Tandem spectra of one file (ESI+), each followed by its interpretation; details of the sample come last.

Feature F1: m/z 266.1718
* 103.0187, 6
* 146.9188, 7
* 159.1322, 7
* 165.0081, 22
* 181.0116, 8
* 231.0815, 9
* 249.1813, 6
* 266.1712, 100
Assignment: Ion formula C13H25NNaO3+; adduct and structure open. This ion alone may not settle the call. RT = 202 s

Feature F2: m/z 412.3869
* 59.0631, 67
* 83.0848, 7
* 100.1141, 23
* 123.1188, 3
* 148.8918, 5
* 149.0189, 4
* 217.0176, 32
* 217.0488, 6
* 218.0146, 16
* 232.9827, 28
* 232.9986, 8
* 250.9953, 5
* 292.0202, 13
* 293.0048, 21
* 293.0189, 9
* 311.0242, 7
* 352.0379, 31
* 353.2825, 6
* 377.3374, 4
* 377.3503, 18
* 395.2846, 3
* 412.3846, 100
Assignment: Precursor loses H2O + NH3 to 377.3503. Fragments with one fitting formula: 83.0848 C6H11+. Formula: undetermined. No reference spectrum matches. RT = 164 s

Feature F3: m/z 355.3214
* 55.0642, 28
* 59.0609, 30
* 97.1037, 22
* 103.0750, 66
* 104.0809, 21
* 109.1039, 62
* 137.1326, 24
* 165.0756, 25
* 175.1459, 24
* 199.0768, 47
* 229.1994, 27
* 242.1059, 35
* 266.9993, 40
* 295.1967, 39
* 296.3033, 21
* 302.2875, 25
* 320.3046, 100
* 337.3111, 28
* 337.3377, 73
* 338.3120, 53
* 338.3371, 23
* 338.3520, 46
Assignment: Tentative composition C22H43O3+. RT = 169 s

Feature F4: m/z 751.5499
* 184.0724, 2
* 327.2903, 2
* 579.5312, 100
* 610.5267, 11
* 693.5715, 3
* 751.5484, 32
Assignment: Tentative composition C40H80O10P+. RT = 387 s

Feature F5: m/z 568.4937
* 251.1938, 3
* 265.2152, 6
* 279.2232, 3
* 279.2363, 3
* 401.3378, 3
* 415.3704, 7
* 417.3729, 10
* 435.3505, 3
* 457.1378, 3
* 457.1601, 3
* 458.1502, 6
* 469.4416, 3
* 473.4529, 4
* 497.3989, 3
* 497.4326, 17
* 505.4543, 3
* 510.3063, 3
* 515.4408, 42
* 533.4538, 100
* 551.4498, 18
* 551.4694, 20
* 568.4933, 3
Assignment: C34H66NO5+; most likely C34H62O5 as [M+NH4]+. No structure assigned. This scan alone may not settle the call. (p = 0.84). RT = 186 s.
Fragment ions: m/z 265.2152 C17H29O2+; m/z 497.4326 C34H57O2+; m/z 533.4538 C34H61O4+; m/z 551.4694 C34H63O5+; m/z 568.4933 C34H66NO5+ precursor

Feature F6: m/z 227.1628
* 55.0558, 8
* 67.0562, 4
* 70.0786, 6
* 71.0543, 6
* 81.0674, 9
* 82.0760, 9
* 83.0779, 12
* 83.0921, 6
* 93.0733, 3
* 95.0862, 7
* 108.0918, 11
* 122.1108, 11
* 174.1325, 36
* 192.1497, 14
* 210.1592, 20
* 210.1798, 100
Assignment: Tentative composition C13H23O3+. This scan alone may not settle the call. Some main peaks are unassigned, so the spectrum may be mixed. RT = 202 s

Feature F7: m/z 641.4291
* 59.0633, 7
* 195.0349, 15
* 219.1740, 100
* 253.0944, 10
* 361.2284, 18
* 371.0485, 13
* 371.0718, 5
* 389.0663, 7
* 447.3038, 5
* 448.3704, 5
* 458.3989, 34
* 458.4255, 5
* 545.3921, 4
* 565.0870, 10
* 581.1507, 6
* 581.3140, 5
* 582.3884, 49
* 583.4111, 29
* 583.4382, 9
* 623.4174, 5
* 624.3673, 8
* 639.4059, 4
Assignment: Formula candidates: C34H62N2O7P+ (70% of fragment height). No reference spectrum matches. RT = 214 s

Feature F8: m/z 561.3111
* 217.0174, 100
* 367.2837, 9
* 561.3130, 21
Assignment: Formula candidates: C28H51O7P2+ (92% of fragment height); C28H49O9S+ (92% of fragment height). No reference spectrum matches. RT = 198 s

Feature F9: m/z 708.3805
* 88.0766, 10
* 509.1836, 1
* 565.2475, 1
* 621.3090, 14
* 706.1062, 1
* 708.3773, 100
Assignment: Fragments with one fitting formula: 88.0766 C4H10NO+. Formula candidates: C33H58NO15+ (90% of fragment height). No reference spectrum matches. RT = 291 s

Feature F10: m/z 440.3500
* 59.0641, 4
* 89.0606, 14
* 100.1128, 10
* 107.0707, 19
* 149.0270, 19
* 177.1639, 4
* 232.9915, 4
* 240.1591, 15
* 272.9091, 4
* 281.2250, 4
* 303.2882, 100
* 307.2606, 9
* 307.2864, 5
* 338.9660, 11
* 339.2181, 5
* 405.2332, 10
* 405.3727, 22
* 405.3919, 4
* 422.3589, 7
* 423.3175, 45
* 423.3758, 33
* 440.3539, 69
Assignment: Fragments with one fitting formula: 107.0707 C4H11O3+, 100.1128 C6H14N+, 89.0606 C4H9O2+. Formula: undetermined. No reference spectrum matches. RT = 252 s

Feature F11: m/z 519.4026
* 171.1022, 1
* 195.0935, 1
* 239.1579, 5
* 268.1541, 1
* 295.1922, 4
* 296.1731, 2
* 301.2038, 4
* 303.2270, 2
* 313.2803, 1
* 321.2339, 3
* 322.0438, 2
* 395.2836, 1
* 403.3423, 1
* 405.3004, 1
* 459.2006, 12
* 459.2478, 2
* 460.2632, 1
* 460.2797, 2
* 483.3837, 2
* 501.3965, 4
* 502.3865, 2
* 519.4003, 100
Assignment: Precursor loses H2O to 501.3965, 2 H2O to 483.3837. Formula: undetermined. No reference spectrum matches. RT = 139 s

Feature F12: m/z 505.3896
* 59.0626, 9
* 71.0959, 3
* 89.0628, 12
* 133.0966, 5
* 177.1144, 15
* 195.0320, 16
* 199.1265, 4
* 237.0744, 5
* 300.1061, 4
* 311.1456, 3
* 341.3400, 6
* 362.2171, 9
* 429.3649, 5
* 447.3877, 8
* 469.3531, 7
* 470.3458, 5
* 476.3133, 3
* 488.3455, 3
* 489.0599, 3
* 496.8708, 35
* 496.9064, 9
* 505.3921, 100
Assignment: Fragments with one fitting formula: 133.0966 C5H13N2O2+. Formula: undetermined. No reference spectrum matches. RT = 231 s

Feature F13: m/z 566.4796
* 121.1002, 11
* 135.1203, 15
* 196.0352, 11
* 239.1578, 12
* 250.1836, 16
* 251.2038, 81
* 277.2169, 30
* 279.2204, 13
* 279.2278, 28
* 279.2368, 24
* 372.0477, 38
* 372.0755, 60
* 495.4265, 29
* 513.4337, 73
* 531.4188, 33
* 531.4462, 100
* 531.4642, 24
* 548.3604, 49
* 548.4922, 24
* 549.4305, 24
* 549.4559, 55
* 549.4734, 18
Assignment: Tentative composition C34H64NO5+. RT = 201 s

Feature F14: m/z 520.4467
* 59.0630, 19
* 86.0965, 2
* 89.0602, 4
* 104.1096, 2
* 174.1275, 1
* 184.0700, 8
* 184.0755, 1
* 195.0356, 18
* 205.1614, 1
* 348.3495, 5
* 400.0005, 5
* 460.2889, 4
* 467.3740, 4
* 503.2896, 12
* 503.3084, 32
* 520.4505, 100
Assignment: Fragments with one fitting formula: 89.0602 C4H9O2+, 86.0965 C5H12N+. Formula: undetermined. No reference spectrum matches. RT = 257 s

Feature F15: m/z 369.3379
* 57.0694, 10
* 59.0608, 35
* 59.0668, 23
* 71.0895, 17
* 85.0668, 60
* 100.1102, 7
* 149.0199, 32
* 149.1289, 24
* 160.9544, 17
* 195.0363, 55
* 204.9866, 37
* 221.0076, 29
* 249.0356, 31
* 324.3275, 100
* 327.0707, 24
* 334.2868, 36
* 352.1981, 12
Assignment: Fragments with one fitting formula: 59.0608 C2H7N2+, 57.0694 C4H9+. Formula: undetermined. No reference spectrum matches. RT = 248 s

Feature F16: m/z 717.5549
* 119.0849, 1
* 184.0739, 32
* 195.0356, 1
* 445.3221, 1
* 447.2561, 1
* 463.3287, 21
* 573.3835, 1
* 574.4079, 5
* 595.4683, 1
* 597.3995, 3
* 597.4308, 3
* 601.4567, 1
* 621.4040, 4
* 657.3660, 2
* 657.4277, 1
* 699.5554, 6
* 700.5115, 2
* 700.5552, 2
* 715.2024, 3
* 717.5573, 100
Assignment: C39H78N2O7P+; most likely C39H77N2O7P as [M+H]+. No structure assigned. Likely class: Sphingolipids. This scan alone may not settle the call. (p = 0.85). RT = 262 s.
Fragment ions: m/z 184.0739 C5H15NO4P+; m/z 463.3287 C23H48N2O5P+; m/z 717.5573 C39H78N2O7P+ precursor

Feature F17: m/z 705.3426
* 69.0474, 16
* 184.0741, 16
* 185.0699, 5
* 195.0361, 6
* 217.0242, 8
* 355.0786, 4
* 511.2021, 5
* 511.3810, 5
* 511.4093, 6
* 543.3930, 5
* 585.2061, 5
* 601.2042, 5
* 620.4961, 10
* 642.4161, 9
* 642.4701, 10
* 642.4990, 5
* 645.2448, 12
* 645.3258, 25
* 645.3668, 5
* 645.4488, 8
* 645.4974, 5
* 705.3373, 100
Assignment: Precursor loses C2H4O2 to 645.3258. Formula: undetermined. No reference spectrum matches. RT = 168 s

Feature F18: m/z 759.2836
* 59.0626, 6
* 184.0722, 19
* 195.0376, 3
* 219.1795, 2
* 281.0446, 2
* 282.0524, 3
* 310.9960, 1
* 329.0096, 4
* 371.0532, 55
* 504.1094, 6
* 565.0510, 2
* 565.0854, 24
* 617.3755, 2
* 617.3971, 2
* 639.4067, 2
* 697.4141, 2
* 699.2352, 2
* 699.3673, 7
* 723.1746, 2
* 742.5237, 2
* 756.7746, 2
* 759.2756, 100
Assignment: Formula candidates: C38H47O16+ (57% of fragment height). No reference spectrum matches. RT = 237 s

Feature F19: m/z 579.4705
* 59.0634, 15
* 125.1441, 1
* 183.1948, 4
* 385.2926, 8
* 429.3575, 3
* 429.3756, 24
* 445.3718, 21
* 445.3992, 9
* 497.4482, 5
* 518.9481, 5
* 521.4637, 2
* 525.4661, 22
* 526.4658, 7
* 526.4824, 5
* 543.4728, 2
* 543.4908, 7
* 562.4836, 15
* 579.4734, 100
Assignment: Formula candidates: C34H63N2O5+ (53% of fragment height). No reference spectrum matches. RT = 320 s

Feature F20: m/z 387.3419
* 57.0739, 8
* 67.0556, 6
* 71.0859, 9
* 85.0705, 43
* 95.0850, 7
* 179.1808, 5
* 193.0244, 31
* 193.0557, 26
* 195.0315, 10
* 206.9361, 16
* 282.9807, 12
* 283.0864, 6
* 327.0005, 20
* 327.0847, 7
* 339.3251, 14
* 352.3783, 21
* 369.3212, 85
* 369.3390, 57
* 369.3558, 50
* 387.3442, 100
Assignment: Fragments with one fitting formula: 71.0859 C5H11+, 67.0556 C5H7+. Formula: undetermined. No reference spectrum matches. RT = 248 s

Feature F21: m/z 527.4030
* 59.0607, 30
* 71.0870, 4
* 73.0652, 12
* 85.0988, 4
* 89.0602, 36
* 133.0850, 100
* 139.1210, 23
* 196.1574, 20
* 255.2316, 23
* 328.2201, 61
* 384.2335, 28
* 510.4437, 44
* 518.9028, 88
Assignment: Fragments with one fitting formula: 89.0602 C4H9O2+, 59.0607 C2H7N2+. Formula: undetermined. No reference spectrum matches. RT = 229 s

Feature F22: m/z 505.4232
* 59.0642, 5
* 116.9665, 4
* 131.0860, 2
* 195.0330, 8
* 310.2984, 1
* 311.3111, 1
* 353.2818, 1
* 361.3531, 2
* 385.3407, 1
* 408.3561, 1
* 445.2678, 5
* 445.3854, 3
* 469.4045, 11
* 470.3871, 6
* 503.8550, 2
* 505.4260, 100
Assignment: Precursor loses H2O + NH3 to 470.3871, 2 H2O to 469.4045. Fragments with one fitting formula: 131.0860 C10H11+. Formula: undetermined. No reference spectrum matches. RT = 180 s

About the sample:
Species: Homo sapiens
Clinical group: healthy control
Material: fasted plasma
Method: positive mode QTOF
Study: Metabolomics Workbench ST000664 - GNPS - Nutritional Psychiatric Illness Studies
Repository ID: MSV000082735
